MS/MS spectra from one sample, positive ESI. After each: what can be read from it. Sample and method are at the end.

{"SpectrumId": 1, "ParentMz": 490.2905, "PrecursorCharge": "1+", "MZ": [58.9311,69.0702,70.0655,80.9480,86.0965,116.0709,229.1559,234.1489,262.1443,306.9762,338.2834], "intensity": [21,45,35,36,999,299,95,274,120,24,22], "ion": ["","C5H9+","","","C5H12N+","C5H10NO2+","","C14H20NO2+","C15H20NO3+","",""]}
Annotation: Best ion formula, uncertain: C26H40N3O6+. Likely class: Carboxylic acids and derivatives. Eluted at 4.5 min.

{"SpectrumId": 2, "ParentMz": 497.3300, "PrecursorCharge": "1+", "MZ": [59.0496,103.0753,117.0911,126.0221,131.0704,331.0811,447.3497,451.2349], "intensity": [999,118,33,32,661,71,35,24], "ion": ["C3H7O+","C5H11O2+","","","C6H11O3+","","",""]}
Annotation: C24H49O10+; most likely C24H48O10 as [M+H]+. No structure assigned. Eluted at 4.5 min.
Structure candidates for C24H48O10 [M+H]+, most likely first: CC(O)COC(C)COC(C)COC(C)COC(C)COC(C)COC(C)COC(C)C(=O)O (in silico): 18%; CC(O)COC(C)COC(C)COC(C)C(=O)OC(C)COC(C)COC(C)COC(C)CO: 5%; CC(O)COC(C)COC(C)COC(C)COC(C)COC(C)COC(C)COCCC(=O)O: 4%; something else: 73%

{"SpectrumId": 3, "ParentMz": 365.3161, "PrecursorCharge": "1+", "MZ": [67.0546,70.0655,72.0811,81.0700,93.0699,95.0855,98.0602,109.1014,121.1012,133.1013,135.1168,348.2900,349.2935,365.3166], "intensity": [104,261,880,120,68,147,57,65,80,60,55,779,77,999], "ion": ["C5H7+","C4H8N+","C4H10N+","C6H9+","C7H9+","C7H11+","C5H8NO+","C8H13+","C9H13+","C10H13+","C10H15+","C22H38NO2+ loss of NH3","","C22H41N2O2+ (precursor)"]}
Annotation: Tentatively the lipid FA 18:3;O amide of putrescine (C22H40N2O2, [M+H]+). Eluted at 4.5 min.

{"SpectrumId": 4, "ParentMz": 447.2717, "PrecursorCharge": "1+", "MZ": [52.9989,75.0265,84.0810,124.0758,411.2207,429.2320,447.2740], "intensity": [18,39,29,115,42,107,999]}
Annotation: By mass alone: 124.0758 C7H10NO+, 84.0810 C5H10N+. Commonly read as 84.0810 (lysine or pipecolate immonium), though other structures fit. Eluted at 4.6 min.

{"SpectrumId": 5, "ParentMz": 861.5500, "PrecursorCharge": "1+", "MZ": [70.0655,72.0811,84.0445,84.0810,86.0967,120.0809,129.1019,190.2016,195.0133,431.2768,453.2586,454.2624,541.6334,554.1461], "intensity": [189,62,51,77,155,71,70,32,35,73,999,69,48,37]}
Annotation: By mass alone: 120.0809 C8H10N+, 86.0967 C5H12N+, 84.0810 C5H10N+, 84.0445 C4H6NO+, 72.0811 C4H10N+, 70.0655 C4H8N+. Commonly read as 86.0967 (leucine or isoleucine immonium), 70.0655 (proline immonium), though other structures fit. Eluted at 4.6 min.

{"SpectrumId": 6, "ParentMz": 541.3000, "PrecursorCharge": "1+", "MZ": [59.0497,116.0707,120.0807,122.0601,131.0703,138.0913,140.1066,207.1496,235.1454,251.1756,263.1397,279.1702,426.2401,541.3008], "intensity": [155,448,418,146,136,890,265,225,142,999,236,451,159,87], "ion": ["C3H7O+","C5H10NO2+","C8H10N+","C7H8NO+","C6H11O3+","C8H12NO+","C8H14NO+","C12H19N2O+","","C14H23N2O2+","C14H19N2O3+","C15H23N2O3+","C24H32N3O4+","C29H41N4O6+ (precursor)"]}
Annotation: C29H41N4O6+; most likely C29H40N4O6 as [M+H]+. No structure assigned. Eluted at 4.6 min.

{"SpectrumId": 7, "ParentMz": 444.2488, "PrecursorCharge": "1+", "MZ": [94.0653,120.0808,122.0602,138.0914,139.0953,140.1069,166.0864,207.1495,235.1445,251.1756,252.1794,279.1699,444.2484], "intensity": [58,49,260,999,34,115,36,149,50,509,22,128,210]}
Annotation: Candidate ion formulas, none certain: C24H34N3O5+ 0.76. Top candidate: [M+H]+ of C24H33N3O5. Under C24H34N3O5+: peaks explained: 279.1699 C15H23N2O3+, 251.1756 C14H23N2O2+, 235.1445 C13H19N2O2+, 207.1495 C12H19N2O+, 140.1069 C8H14NO+, 138.0914 C8H12NO+, 122.0602 C7H8NO+, 120.0808 C8H10N+, 94.0653 C6H8N+. Eluted at 4.6 min.

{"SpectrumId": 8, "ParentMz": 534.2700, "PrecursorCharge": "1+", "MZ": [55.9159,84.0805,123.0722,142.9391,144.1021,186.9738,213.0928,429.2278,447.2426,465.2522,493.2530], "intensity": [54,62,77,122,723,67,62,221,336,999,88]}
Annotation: Candidate ion formulas, none certain: C28H40NO9+ 0.51. By mass alone: 144.1021 C7H14NO2+, 84.0805 C5H10N+. Eluted at 4.7 min.

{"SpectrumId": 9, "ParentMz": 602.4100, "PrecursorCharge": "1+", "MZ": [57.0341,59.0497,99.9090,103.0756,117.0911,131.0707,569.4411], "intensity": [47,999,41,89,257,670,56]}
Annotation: Candidate ion formulas, none certain: C28H60NO12+ 0.66. Top candidate: [M+NH4]+ of C28H56O12. Under C28H60NO12+: main product ions: 131.0707 C6H11O3+, 117.0911 C6H13O2+, 103.0756 C5H11O2+, 59.0497 C3H7O+, 57.0341 C3H5O+. Eluted at 4.7 min.

{"SpectrumId": 10, "ParentMz": 193.1584, "PrecursorCharge": "1+", "MZ": [58.0656,67.0547,81.0701,95.0857,105.0700,107.0858,109.1014,119.0855,133.1011,135.0441,147.1168,149.1326,175.1485,193.1588], "intensity": [312,124,167,240,193,120,132,208,268,999,162,113,500,641], "ion": ["","C5H7+","C6H9+","C7H11+ loss of C6H10O","C8H9+ loss of C5H12O","C8H11+ loss of C5H10O","C8H13+ loss of C5H8O","C9H11+ loss of C4H10O","C10H13+ loss of C3H8O","","C11H15+ loss of C2H6O","C11H17+ loss of C2H4O","C13H19+ loss of H2O","C13H21O+ (precursor)"]}
Annotation: C13H21O+; most likely C13H20O as [M+H]+. No structure assigned. Eluted at 4.7 min.

{"SpectrumId": 11, "ParentMz": 171.1490, "PrecursorCharge": "1+", "MZ": [55.0547,72.0447,83.0857,89.0711,89.9398,92.0493,107.9506,125.9611,130.9667,143.0859,148.9773,171.1494], "intensity": [86,693,183,999,56,44,83,96,212,45,459,934], "ion": ["C4H7+","C3H6NO+ loss of C6H13N","C6H11+ loss of C3H8N2O","C3H9N2O+ loss of C6H10","","C6H6N+ loss of C3H13NO","","","","","","C9H19N2O+ (precursor)"]}
Annotation: [M+H]+ of C9H18N2O; a weak lead is 3-Cyclohexyl-1,1-dimethylurea, CN(C)C(=O)NC1CCCCC1 or something close to it. Eluted at 4.7 min.
Structure candidates for C9H18N2O [M+H]+, most likely first: 3-Cyclohexyl-1,1-dimethylurea, CN(C)C(=O)NC1CCCCC1: 35%; something else: 65%

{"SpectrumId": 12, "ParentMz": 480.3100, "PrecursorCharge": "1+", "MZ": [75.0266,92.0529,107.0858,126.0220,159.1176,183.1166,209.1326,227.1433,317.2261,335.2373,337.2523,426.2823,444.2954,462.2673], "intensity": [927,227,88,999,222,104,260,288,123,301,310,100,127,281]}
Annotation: By mass alone: 107.0858 C8H11+. Eluted at 4.7 min.

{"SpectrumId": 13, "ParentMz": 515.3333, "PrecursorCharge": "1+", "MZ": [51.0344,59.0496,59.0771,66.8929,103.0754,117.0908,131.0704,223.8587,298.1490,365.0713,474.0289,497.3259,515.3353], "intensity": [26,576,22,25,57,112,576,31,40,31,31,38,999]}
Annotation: Candidate ion formulas, none certain: C24H52O9P+ 0.50; C29H48NaO6+ 0.24; C26H47N2O8+ 0.20. Top candidate: [M+H]+ of C24H51O9P. Under C24H52O9P+: assigned ions: 497.3259 C24H50O8P+, 131.0704 C6H11O3+, 117.0908 C6H13O2+, 103.0754 C5H11O2+, 59.0496 C3H7O+. Eluted at 4.7 min.

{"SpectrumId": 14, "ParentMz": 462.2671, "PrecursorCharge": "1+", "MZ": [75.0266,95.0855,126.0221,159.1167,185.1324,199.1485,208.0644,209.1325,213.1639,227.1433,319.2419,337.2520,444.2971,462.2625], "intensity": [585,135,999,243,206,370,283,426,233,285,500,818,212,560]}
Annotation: Candidate ion formulas, none certain: C26H40NO4S+ 0.83. Under C26H40NO4S+: main product ions: 337.2520 C24H33O+, 319.2419 C24H31+, 227.1433 C16H19O+, 213.1639 C16H21+, 209.1325 C16H17+, 208.0644 C7H14NO4S+, 199.1485 C15H19+, 185.1324 C14H17+, 159.1167 C12H15+, 126.0221 C2H8NO3S+, 95.0855 C7H11+, 75.0266 C3H7S+. Eluted at 4.7 min.

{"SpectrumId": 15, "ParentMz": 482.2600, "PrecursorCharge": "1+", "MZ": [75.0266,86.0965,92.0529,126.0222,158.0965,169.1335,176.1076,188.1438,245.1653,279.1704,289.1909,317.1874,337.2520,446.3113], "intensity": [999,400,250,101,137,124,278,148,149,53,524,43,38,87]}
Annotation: By mass alone: 169.1335 C9H17N2O+, 158.0965 C11H12N+, 86.0965 C5H12N+. Commonly read as 86.0965 (leucine or isoleucine immonium), though other structures fit. Eluted at 4.7 min.

{"SpectrumId": 16, "ParentMz": 482.3281, "PrecursorCharge": "1+", "MZ": [75.0266,86.0964,92.0529,158.0966,161.1327,169.1331,176.1070,188.1439,245.1645,289.1908,317.1859,337.2527,434.3302,446.3098], "intensity": [999,187,252,34,30,64,124,109,41,220,34,71,36,112], "ion": ["C3H7S+","C5H12N+","C3H10NS+","","","","C11H14NO+","C13H18N+","","","","C24H33O+","","C27H44NO2S+ loss of 2 H2O"]}
Annotation: [M+H]+ of C27H47NO4S; best candidate, uncertain: CSCCNC(=O)CCC(C)C1CCC2C3C(O)C(O)C4CC(O)CCC4(C)C3CCC12C. Likely class: Steroids and steroid derivatives. Eluted at 4.8 min.
Structure candidates for C27H47NO4S [M+H]+, most likely first: CSCCNC(=O)CCC(C)C1CCC2C3C(O)C(O)C4CC(O)CCC4(C)C3CCC12C: 68%; CSCCNC(=O)CCC(C)C1CCC2C3C(O)CC4CC(O)CCC4(C)C3CC(O)C12C: 6%; something else: 26%

{"SpectrumId": 17, "ParentMz": 593.3300, "PrecursorCharge": "1+", "MZ": [70.9695,163.0373,177.0546,180.1019,207.0550,219.8377,301.1068,301.1545,303.1709,343.1646,344.1730,374.4031,375.2003,593.3347], "intensity": [56,59,91,999,54,51,225,85,341,250,679,50,50,97], "ion": ["","","C10H9O3+","C10H14NO2+","C13H7N2O+","","C17H17O5+","C17H21N2O3+","C17H23N2O3+","C19H23N2O4+","C19H24N2O4+•","","","C33H45N4O6+ (precursor)"]}
Annotation: [M+H]+ of C33H44N4O6; best candidate, uncertain: Urobilinogen, CCC1=C(C)C(Cc2[nH]c(Cc3[nH]c(CC4NC(=O)C(C)=C4CC)c(C)c3CCC(=O)O)c(CCC(=O)O)c2C)NC1=O. Likely class: Tetrapyrroles and derivatives. Eluted at 4.8 min.
Structure candidates for C33H44N4O6 [M+H]+, most likely first: Urobilinogen, CCC1=C(C)C(Cc2[nH]c(Cc3[nH]c(CC4NC(=O)C(C)=C4CC)c(C)c3CCC(=O)O)c(CCC(=O)O)c2C)NC1=O: 57%; CCC1=C(C)C(Cc2[nH]c(Cc3[nH]c(CC4NC(=O)C(CC)=C4C)c(C)c3CCC(=O)O)c(CCC(=O)O)c2C)NC1=O: 6%; something else: 37%

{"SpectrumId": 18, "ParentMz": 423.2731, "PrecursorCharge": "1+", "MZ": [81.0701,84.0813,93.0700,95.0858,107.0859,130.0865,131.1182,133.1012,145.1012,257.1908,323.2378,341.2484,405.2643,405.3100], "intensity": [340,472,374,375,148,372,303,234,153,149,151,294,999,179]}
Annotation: Candidate ion formulas, none certain: C23H36N4NaO2+ 0.09. Precursor loses H2O to 405.2643. By mass alone: 145.1012 C11H13+, 133.1012 C10H13+, 131.1182 C6H15N2O+, 130.0865 C6H12NO2+, 107.0859 C8H11+, 95.0858 C7H11+, 93.0700 C7H9+, 84.0813 C5H10N+, 81.0701 C6H9+. Commonly read as 84.0813 (lysine or pipecolate immonium), though other structures fit. Eluted at 4.8 min.

{"SpectrumId": 19, "ParentMz": 555.3121, "PrecursorCharge": "1+", "MZ": [52.9945,59.0497,85.0287,129.9290,277.0892,349.1383,555.3123], "intensity": [50,95,146,61,999,72,433], "ion": ["","C3H7O+","C4H5O2+","","C9H18NaO8+","","C27H48NaO10+ (precursor)"]}
Annotation: C27H48NaO10+; most likely C27H48O10 as [M+Na]+. No structure assigned. This scan alone may not settle the call. Eluted at 4.8 min.

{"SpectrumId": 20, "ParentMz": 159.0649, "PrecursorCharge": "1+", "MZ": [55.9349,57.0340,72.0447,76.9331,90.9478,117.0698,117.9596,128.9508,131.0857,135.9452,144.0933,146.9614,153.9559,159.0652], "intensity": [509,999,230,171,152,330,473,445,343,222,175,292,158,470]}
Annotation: C7H11O4+; most likely C7H10O4 as [M+H]+. No structure assigned. Eluted at 4.8 min.

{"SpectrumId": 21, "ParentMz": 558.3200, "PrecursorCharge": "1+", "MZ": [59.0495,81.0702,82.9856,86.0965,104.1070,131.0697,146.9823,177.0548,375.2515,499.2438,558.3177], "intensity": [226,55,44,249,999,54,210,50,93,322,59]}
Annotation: By mass alone: 104.1070 C5H14NO+, 86.0965 C5H12N+, 81.0702 C6H9+, 59.0495 C3H7O+. Commonly read as 104.1070 (choline), 86.0965 (leucine or isoleucine immonium), though other structures fit. Eluted at 4.9 min.

{"SpectrumId": 22, "ParentMz": 319.2415, "PrecursorCharge": "1+", "MZ": [54.9475,55.0001,71.9369,145.1030,165.0908,192.9094,209.1325,223.1489,262.0555,263.1784,301.2133,319.2426], "intensity": [35,41,47,45,108,47,469,101,49,58,50,999], "ion": ["","","","","","","C16H17+","C17H19+ loss of C7H12","","","","C24H31+ (precursor)"]}
Annotation: Best ion formula, uncertain: C24H31+. This scan alone may not settle the call. Eluted at 4.9 min.

{"SpectrumId": 23, "ParentMz": 555.3721, "PrecursorCharge": "1+", "MZ": [57.0339,59.0497,85.0286,103.0753,117.0911,120.0802,130.0857,131.0704,252.9432,277.0900,376.1535,437.0421,453.2403,521.7650], "intensity": [32,999,281,129,58,41,31,756,31,436,35,34,34,35], "ion": ["","C3H7O+","C4H5O2+","C5H11O2+","C6H13O2+","","","C6H11O3+","","","","","",""]}
Annotation: C27H55O11+; most likely C27H54O11 as [M+H]+. No structure assigned. Eluted at 4.9 min.
Structure candidates for C27H54O11 [M+H]+, most likely first: CC(O)COC(C)COC(C)COC(C)COC(C)COC(C)COC(C)COC(C)COCCC(=O)O: 15%; CC(O)COC(C)COC(C)COC(C)C(=O)OC(C)COC(C)COC(C)COC(C)COC(C)CO: 15%; CC(O)COC(C)COC(C)COC(C)COC(C)COC(C)COC(C)COC(C)COC(C)C(=O)O (in silico): 14%; something else: 56%

{"SpectrumId": 24, "ParentMz": 615.3143, "PrecursorCharge": "1+", "MZ": [52.9909,53.0326,59.0496,86.0966,131.0706,140.0682,146.0577,179.8397,202.0836,274.7418,313.1521,325.1514], "intensity": [34,34,106,44,63,62,78,43,642,42,999,345], "ion": ["","","C3H7O+","C5H12N+","C6H11O3+","C5H11NNaO2+","C7H9NNaO+","","C10H13NNaO2+","","",""]}
Annotation: Likely Urobilinogen, CCC1=C(C)C(Cc2[nH]c(Cc3[nH]c(CC4NC(=O)C(C)=C4CC)c(C)c3CCC(=O)O)c(CCC(=O)O)c2C)NC1=O (C33H44N4O6, [M+Na]+). Likely class: Tetrapyrroles and derivatives. Eluted at 4.9 min.
Structure candidates for C33H44N4O6 [M+Na]+, most likely first: Urobilinogen, CCC1=C(C)C(Cc2[nH]c(Cc3[nH]c(CC4NC(=O)C(C)=C4CC)c(C)c3CCC(=O)O)c(CCC(=O)O)c2C)NC1=O: 72%; CCC1=C(C)C(Cc2[nH]c(Cc3[nH]c(CC4NC(=O)C(CC)=C4C)c(C)c3CCC(=O)O)c(CCC(=O)O)c2C)NC1=O: 8%; something else: 20%

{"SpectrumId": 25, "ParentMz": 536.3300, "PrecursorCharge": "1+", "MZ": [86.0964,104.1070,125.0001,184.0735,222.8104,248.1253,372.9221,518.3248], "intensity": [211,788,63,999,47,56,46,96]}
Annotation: By mass alone: 104.1070 C5H14NO+, 86.0964 C5H12N+. Commonly read as 104.1070 (choline), though other structures fit. Eluted at 5.0 min.

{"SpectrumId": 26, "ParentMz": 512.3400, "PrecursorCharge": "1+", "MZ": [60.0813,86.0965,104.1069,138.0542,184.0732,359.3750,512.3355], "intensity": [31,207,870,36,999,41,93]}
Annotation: By mass alone: 104.1069 C5H14NO+, 86.0965 C5H12N+. Commonly read as 104.1069 (choline), though other structures fit. Eluted at 5.0 min.

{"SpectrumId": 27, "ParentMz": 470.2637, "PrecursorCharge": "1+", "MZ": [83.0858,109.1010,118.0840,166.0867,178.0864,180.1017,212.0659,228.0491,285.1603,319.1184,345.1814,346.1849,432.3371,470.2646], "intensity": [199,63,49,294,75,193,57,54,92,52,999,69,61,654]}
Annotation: By mass alone: 166.0867 C9H12NO2+, 109.1010 C8H13+, 83.0858 C6H11+. Eluted at 5.0 min.

{"SpectrumId": 28, "ParentMz": 428.2975, "PrecursorCharge": "1+", "MZ": [75.0266,81.0702,92.0528,147.1170,148.0040,149.0964,159.1170,174.0950,199.1482,209.1326,227.1431,319.2430,337.2530,428.2986], "intensity": [999,70,247,67,164,75,70,94,72,123,73,168,275,312], "ion": ["C3H7S+","C6H9+","C3H10NS+","C11H15+","","C10H13O+","C12H15+","C8H16NOS+","C15H19+","C16H17+","C16H19O+","C24H31+","C24H33O+ loss of C3H9NS","C27H42NOS+ (precursor)"]}
Annotation: Best ion formula, uncertain: C27H42NOS+. Eluted at 5.0 min.
Structure candidates for C27H45NO3S [M+H-2H2O]+, most likely first: CSCCNC(=O)CCC(C)C1CCC2C3C=CC4CC(O)CCC4(C)C3CC(O)C12C (in silico): 19%; something else: 81%

{"SpectrumId": 29, "ParentMz": 464.3187, "PrecursorCharge": "1+", "MZ": [75.0266,92.0528,95.0857,107.0856,126.0221,161.1328,174.0953,201.1643,209.1327,213.1637,319.2431,337.2536,338.2559,428.2982], "intensity": [999,237,63,55,152,61,144,67,134,141,156,271,56,570], "ion": ["C3H7S+","C3H10NS+","C7H11+","C8H11+","C2H8NO3S+","C12H17+","C8H16NOS+","C15H21+","C16H17+","C16H21+","C24H31+","C24H33O+","","C27H42NOS+ loss of 2 H2O"]}
Annotation: [M+H-H2O]+ of C27H47NO4S; best candidate, uncertain: CSCCNC(=O)CCC(C)C1CCC2C3C(O)CC4CC(O)CCC4(C)C3CC(O)C12C. Likely class: Steroids and steroid derivatives. Eluted at 5.0 min.
Structure candidates for C27H47NO4S [M+H-H2O]+, most likely first: CSCCNC(=O)CCC(C)C1CCC2C3C(O)CC4CC(O)CCC4(C)C3CC(O)C12C: 56%; CSCCNC(=O)CCC(C)C1CCC2C3C(O)C(O)C4CC(O)CCC4(C)C3CCC12C: 9%; something else: 35%

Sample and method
Organism or sample type: Mus musculus
Mass spectrometer: Q Exactive
Material: esophagus
Method: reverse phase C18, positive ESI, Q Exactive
Extract: methanol-water (1:1)
Project: ABX 3D Mouse Plates 1-16
Keywords: 3DMouse
